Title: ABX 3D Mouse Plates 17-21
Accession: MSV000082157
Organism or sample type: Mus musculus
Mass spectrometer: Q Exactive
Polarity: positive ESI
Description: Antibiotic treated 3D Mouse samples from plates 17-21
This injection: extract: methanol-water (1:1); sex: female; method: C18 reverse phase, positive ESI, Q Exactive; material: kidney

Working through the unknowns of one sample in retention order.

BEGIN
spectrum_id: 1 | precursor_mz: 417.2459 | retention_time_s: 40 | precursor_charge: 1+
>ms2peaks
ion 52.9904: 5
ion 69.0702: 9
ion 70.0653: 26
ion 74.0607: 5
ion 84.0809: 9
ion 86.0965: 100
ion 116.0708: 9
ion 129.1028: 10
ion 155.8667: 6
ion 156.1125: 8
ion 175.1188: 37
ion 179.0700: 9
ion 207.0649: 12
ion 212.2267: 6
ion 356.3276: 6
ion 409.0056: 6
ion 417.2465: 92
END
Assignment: Main product ions: 175.1188 C6H15N4O2+, 86.0965 C5H12N+, 70.0653 C4H8N+. C17H33N6O6+; most likely C17H32N6O6 as [M+H]+. No structure assigned.
Ranked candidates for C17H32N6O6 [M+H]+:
- 0.09 glutamylleucylarginine, CC(C)CC(NC(=O)C(N)CCC(=O)O)C(=O)NC(CCCN=C(N)N)C(=O)O
- 0.06 CC(C)CC(NC(=O)CCC(N)C(=O)O)C(=O)NC(CCCN=C(N)N)C(=O)O
- 0.04 leucylglutamylarginine, CC(C)CC(N)C(=O)NC(CCC(=O)O)C(=O)NC(CCCN=C(N)N)C(=O)O
- 0.81 none of these

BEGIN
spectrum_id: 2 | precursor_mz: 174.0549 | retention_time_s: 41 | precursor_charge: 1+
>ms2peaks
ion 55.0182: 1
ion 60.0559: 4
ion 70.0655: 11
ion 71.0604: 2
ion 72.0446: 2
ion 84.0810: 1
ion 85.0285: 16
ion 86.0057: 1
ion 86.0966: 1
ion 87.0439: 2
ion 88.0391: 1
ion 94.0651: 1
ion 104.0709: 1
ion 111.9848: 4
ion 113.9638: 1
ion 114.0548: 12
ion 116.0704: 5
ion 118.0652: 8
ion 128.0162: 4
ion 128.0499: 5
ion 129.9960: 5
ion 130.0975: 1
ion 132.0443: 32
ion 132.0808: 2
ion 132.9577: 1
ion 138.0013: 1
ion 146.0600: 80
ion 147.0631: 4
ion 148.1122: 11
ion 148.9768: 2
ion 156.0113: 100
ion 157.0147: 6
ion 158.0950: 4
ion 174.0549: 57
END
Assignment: Precursor loses CO to 146.0600, C2H2O to 132.0443. Assigned ions: 146.0600 C9H8NO+, 132.0443 C8H6NO+, 118.0652 C8H8N+, 85.0285 C4H5O2+. C10H8NO2+; most likely C10H7NO2 as [M+H]+. No structure assigned.

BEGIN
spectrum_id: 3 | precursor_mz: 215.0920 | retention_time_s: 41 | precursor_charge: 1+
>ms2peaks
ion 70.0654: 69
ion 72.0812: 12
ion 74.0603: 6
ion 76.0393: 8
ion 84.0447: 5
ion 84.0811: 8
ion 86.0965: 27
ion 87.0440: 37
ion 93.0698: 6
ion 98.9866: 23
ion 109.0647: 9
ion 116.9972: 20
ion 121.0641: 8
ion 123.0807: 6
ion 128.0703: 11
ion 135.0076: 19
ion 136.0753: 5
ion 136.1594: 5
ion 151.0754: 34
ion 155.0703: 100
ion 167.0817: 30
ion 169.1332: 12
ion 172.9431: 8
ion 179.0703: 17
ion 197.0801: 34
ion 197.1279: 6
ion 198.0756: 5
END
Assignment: Precursor loses 2 H2O to 179.0703, C2H4O2 to 155.0703, CH2O2 + H2O to 151.0754. Low-mass fragments fit 155.0703 C8H11O3+, 87.0440 C4H7O2+, 70.0654 C4H8N+. Possible markers: 70.0654 (proline immonium).

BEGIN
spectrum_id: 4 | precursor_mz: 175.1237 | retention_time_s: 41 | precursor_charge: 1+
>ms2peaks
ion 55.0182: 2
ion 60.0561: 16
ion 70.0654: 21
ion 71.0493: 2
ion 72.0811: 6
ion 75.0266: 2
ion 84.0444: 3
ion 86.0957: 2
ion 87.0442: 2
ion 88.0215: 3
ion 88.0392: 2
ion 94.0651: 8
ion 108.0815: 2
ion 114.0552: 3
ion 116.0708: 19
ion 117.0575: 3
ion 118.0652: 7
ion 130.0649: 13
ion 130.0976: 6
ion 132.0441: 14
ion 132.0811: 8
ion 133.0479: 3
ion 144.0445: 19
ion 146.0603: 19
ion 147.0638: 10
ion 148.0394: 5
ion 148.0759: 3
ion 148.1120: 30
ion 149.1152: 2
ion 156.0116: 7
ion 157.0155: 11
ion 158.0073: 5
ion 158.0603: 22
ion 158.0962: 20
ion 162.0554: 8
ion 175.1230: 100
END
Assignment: Precursor loses NH3 to 158.0962, HCN to 148.1120, C2H7N to 130.0649. Tentative composition C11H15N2+. This spectrum alone may not be enough to confirm it.

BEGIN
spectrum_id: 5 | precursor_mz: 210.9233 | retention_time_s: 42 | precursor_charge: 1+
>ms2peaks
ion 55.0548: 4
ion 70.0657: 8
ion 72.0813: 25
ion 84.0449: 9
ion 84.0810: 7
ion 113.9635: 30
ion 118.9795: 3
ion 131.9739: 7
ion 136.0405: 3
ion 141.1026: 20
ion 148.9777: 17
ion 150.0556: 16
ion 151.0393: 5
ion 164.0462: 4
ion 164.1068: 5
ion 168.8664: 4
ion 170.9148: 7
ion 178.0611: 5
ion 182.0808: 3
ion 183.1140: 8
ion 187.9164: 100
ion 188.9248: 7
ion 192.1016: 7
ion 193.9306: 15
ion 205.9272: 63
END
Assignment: No confident match or formula.

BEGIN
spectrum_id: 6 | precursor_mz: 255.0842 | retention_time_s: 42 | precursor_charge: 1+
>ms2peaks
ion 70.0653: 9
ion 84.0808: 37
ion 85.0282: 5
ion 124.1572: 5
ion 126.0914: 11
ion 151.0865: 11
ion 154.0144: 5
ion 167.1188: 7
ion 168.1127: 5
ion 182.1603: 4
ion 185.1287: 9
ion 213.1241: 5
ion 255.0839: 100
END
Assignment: Low-mass fragments fit 151.0865 C8H11N2O+, 84.0808 C5H10N+, 70.0653 C4H8N+. Possible markers: 84.0808 (lysine or pipecolate immonium), 70.0653 (proline immonium).

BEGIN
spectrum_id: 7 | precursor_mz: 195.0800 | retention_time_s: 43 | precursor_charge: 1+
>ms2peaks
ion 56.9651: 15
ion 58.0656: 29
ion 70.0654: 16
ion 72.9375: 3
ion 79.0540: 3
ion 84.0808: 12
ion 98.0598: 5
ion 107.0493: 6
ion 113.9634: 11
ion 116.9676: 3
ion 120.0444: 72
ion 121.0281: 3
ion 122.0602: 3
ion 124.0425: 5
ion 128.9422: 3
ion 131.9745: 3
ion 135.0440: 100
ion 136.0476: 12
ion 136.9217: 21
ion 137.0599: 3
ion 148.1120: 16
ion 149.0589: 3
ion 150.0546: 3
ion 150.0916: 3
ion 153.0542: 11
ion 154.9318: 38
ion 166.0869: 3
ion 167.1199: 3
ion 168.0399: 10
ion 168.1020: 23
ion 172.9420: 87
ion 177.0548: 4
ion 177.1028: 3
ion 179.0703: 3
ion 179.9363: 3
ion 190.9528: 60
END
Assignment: Low-mass fragments fit 148.1120 C10H14N+, 70.0654 C4H8N+, 58.0656 C3H8N+. Possible markers: 70.0654 (proline immonium).

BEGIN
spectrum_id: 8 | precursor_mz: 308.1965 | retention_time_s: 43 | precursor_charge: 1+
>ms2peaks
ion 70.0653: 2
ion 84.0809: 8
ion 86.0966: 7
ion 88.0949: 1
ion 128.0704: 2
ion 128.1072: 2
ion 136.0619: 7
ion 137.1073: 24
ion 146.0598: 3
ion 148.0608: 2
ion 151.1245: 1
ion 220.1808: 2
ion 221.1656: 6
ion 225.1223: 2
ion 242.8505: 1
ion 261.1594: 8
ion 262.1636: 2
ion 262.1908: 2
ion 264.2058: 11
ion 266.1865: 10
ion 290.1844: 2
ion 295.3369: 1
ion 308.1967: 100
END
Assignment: Precursor loses C2H2O to 266.1865, CO2 to 264.2058. Peaks explained: 266.1865 C14H24N3O2+, 261.1594 C15H21N2O2+, 137.1073 C8H13N2+, 84.0809 C5H10N+. C16H26N3O3+; most likely C16H25N3O3 as [M+H]+. No structure assigned.
Ranked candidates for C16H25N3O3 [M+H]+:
- 0.15 CC(=O)NC(CCCCNCCCc1cccnc1)C(=O)O (in silico)
- 0.03 CC(=O)NC(CCCCN=c1cc(C)n(C)c(C)c1)C(=O)O (in silico)
- 0.82 none of these

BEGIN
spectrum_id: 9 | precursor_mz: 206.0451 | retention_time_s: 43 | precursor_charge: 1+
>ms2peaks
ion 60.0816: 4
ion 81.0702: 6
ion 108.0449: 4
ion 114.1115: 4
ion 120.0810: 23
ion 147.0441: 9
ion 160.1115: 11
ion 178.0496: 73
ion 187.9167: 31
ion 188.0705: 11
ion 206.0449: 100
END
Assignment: Precursor loses CO to 178.0496. Tentative composition C10H8NO4+. This spectrum alone may not be enough to confirm it.
Ranked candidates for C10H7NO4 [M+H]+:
- 0.26 xanthurenic acid, O=C(O)c1cc(O)c2cccc(O)c2n1
- 0.03 6-hydroxykynurenic acid, O=C(O)c1cc(=O)c2cc(O)ccc2[nH]1
- 0.71 none of these

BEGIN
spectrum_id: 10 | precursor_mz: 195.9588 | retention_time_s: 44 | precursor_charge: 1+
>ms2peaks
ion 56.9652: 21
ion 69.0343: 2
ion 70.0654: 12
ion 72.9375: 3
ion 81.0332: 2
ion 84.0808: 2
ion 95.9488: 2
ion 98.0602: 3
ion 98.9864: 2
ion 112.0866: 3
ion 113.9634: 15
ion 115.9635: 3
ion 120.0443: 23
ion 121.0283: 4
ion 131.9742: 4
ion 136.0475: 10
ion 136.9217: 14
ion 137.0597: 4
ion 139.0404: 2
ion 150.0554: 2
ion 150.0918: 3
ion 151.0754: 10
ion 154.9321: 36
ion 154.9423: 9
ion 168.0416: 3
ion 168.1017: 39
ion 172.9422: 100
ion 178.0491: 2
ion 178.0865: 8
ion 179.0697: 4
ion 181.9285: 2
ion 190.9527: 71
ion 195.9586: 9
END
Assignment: Likely inorganic or metal-containing ion.

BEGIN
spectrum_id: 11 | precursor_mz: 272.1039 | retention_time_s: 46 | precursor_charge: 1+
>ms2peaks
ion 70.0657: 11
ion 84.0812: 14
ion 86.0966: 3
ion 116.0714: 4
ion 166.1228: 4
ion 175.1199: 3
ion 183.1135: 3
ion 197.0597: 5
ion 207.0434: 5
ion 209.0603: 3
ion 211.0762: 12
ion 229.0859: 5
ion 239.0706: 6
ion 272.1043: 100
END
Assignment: Low-mass fragments fit 116.0714 C5H10NO2+, 84.0812 C5H10N+, 70.0657 C4H8N+. Possible markers: 84.0812 (lysine or pipecolate immonium), 70.0657 (proline immonium). Candidate ion formulas, none certain: C14H14N3O3+ (score 0.21, explains 74%).

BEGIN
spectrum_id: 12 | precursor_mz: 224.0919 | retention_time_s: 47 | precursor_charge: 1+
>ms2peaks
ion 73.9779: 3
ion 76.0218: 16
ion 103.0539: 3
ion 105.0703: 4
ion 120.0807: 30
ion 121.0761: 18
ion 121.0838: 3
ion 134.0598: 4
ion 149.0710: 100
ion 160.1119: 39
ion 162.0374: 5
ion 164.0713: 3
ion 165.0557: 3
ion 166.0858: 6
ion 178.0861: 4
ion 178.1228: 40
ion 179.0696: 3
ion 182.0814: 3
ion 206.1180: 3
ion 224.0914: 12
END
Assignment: Tentative composition C11H14NO4+. This spectrum alone may not be enough to confirm it. Some main peaks are unassigned, so the spectrum may be mixed.

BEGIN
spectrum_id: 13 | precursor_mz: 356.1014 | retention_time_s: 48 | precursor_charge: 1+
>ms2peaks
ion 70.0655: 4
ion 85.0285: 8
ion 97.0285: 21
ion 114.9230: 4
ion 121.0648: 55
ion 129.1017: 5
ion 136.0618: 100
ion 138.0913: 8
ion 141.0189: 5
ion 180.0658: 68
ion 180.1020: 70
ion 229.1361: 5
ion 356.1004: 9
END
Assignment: Low-mass fragments fit 136.0618 C5H6N5+, 121.0648 C8H9O+, 97.0285 C5H5O2+. Possible markers: 136.0618 (protonated adenine). Candidate ion formulas, none certain: C13H18N5O5S+ (score 0.11, explains 92%).

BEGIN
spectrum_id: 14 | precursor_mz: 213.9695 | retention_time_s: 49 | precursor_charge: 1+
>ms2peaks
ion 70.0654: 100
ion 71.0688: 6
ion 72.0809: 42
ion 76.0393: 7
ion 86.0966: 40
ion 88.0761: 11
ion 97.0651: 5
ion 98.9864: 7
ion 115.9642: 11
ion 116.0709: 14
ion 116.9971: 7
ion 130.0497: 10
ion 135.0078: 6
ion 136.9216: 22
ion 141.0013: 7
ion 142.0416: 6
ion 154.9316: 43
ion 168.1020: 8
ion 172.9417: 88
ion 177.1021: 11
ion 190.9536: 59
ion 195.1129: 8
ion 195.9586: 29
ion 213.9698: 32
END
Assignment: Precursor loses H2O to 195.9586.

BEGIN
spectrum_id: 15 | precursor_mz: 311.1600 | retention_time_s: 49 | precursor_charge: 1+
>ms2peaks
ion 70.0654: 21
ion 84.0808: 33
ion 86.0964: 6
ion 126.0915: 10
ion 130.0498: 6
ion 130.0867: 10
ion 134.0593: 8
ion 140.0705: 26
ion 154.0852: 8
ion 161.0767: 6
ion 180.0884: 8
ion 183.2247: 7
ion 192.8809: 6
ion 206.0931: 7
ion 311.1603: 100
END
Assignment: C15H23N2O5+; most likely C15H22N2O5 as [M+H]+. No structure assigned.

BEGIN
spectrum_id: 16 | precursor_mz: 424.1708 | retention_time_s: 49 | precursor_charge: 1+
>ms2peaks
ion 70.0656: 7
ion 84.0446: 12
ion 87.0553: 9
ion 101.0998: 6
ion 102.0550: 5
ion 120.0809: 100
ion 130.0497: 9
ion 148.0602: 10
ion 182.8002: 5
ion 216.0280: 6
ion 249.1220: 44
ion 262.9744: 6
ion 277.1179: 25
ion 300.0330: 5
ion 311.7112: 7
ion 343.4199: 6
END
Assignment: [M+H]+ of C19H25N3O8; a weak lead is Phe-Glu-Glu, NC(Cc1ccccc1)C(=O)NC(CCC(=O)O)C(=O)NC(CCC(=O)O)C(=O)O or something close to it.
Ranked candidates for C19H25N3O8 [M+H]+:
- 0.35 Phe-Glu-Glu, NC(Cc1ccccc1)C(=O)NC(CCC(=O)O)C(=O)NC(CCC(=O)O)C(=O)O
- 0.65 none of these
